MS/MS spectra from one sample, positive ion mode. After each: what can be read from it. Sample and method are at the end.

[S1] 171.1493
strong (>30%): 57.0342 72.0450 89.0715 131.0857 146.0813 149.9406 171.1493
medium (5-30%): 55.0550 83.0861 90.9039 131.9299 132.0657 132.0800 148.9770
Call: Ion C9H19N2O+, likely [M+H]+ of C9H18N2O; structure open. Confidence 0.72. Retention time: 41 s.
Peaks: 171.1493 C9H19N2O+ precursor | 89.0715 C3H9N2O+ (C6H10 lost) | 83.0861 C6H11+ (C3H8N2O lost) | 72.0450 C3H6NO+ (C6H13N lost) | 57.0342 C3H5O+ | 55.0550 C4H7+

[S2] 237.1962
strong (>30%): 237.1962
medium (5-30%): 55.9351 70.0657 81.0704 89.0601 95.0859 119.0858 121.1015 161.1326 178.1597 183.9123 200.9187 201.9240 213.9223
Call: Ion C14H25N2O+, likely [M+H]+ of C14H24N2O; structure open. A better scan would help confirm this. Confidence 0.81. Retention time: 44 s.
Peaks: 237.1962 C14H25N2O+ precursor | 178.1597 C12H20N+ (C2H5NO lost) | 161.1326 C12H17+ (C2H8N2O lost) | 119.0858 C9H11+ | 95.0859 C7H11+ | 81.0704 C6H9+ | 70.0657 C4H8N+

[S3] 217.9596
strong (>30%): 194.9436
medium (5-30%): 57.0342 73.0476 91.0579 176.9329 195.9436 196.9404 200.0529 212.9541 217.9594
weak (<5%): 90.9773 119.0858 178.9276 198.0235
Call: Likely inorganic or metal-containing ion. A better scan would help confirm this. Confidence 0.78. Retention time: 67 s.

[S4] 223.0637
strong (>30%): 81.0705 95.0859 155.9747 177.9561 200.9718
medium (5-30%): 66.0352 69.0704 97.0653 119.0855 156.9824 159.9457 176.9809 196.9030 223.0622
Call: Likely inorganic or metal-containing ion. A better scan would help confirm this. Confidence 0.78. Retention time: 68 s.

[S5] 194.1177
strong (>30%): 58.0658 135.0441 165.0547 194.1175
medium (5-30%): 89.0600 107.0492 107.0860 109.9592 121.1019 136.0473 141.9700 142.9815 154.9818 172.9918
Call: Ion C11H16NO2+, likely [M+H]+ of C11H15NO2; structure open. Confidence 0.83. Retention time: 70 s.
Peaks: 194.1175 C11H16NO2+ precursor | 135.0441 C8H7O2+ (C3H9N lost) | 107.0860 C8H11+ (C3H5NO2 lost) | 107.0492 C7H7O+ (C4H9NO lost) | 58.0658 C3H8N+

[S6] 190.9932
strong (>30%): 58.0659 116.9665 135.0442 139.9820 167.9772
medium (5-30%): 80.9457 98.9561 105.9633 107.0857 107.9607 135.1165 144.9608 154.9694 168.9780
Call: Likely inorganic or metal-containing ion. Confidence 0.80. Retention time: 73 s.

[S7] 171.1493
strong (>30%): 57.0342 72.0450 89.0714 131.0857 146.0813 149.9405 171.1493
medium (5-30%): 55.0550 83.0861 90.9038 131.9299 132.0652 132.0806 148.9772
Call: Ion C9H19N2O+, likely [M+H]+ of C9H18N2O; structure open. Confidence 0.81. Retention time: 79 s.
Peaks: 171.1493 C9H19N2O+ precursor | 89.0714 C3H9N2O+ (C6H10 lost) | 83.0861 C6H11+ (C3H8N2O lost) | 72.0450 C3H6NO+ (C6H13N lost) | 57.0342 C3H5O+ | 55.0550 C4H7+

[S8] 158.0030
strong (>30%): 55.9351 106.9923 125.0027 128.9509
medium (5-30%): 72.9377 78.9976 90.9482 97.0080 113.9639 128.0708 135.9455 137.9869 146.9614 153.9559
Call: No confident formula. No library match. Retention time: 83 s.

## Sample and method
Source given for the study: environmental samples
Acquired on: Q Exactive HF
Preparation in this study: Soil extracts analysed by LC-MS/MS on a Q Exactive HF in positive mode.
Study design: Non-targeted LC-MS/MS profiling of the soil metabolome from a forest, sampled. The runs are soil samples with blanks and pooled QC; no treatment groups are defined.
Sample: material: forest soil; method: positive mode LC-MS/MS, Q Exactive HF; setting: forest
Study: Tuebingen Forest Soil Meta-Metabolome
